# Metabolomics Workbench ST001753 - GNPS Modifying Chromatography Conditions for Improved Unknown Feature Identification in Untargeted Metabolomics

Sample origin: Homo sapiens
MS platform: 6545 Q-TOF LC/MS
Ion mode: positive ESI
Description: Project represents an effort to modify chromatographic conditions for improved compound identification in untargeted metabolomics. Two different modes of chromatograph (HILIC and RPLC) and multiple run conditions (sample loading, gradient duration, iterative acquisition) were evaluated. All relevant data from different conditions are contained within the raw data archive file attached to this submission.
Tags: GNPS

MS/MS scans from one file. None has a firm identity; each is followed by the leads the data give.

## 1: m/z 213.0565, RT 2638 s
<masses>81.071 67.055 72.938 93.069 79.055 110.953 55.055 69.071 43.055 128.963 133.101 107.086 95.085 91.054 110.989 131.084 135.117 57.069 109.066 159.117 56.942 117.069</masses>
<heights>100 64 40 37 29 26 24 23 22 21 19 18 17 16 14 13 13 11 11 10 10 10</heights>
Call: Neutral losses: SO3 to 133.101. Low-mass fragments fit 133.101 C10H13+, 95.085 C7H11+, 91.054 C7H7+, 79.055 C6H7+, 57.069 C4H9+, 55.055 C4H7+, 43.055 C3H7+. Commonly read as 91.054 (benzyl or tropylium), though other structures fit.

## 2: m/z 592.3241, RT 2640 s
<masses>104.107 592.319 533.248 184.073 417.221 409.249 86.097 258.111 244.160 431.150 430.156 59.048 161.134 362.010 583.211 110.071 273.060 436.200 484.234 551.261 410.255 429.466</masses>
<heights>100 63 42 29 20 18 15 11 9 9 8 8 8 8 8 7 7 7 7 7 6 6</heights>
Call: Likely formula C28H50NO10P ([M+H]+, ion C28H51NO10P+).
Assigned peaks: 59.048 = C3H7O+; 86.097 = C5H12N+; 104.107 = C5H14NO+; 184.073 = C5H15NO4P+; 409.249 = C23H38O4P+; 417.221 = C17H38O9P+; 533.248 = C25H42O10P+ loss of C3H9N; 592.319 = precursor
Possible structures for C28H50NO10P [M+H]+ (probability): 2-(prostaglandin E2)-glycero-3-phosphocholine, CCCCCC(O)C=CC1C(O)CC(=O)C1CC=CCCCC(=O)OC(CO)COP(=O)([O-])OCC[N+](C)(C)C: 30%; 2-(prostaglandin H2)-glycero-3-phosphocholine, CCCCCC(O)C=CC1C2CC(OO2)C1CC=CCCCC(=O)OC(CO)COP(=O)([O-])OCC[N+](C)(C)C: 30%; other: 40%

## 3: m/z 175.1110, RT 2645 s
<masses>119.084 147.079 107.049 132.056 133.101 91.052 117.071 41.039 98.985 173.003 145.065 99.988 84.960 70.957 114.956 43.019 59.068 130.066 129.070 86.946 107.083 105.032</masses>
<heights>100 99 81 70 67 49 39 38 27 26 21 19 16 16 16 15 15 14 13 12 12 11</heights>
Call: Likely formula C12H14O ([M+H]+, ion C12H15O+).
Assigned peaks: 41.039 = C3H5+; 105.032 = C7H5O+ loss of C5H10; 107.049 = C7H7O+ loss of C5H8; 119.084 = C9H11+ loss of C3H4O; 129.070 = C10H9+ loss of C2H6O; 133.101 = C10H13+ loss of C2H2O; 145.065 = C10H9O+ loss of C2H6; 147.079 = C10H11O+ loss of C2H4
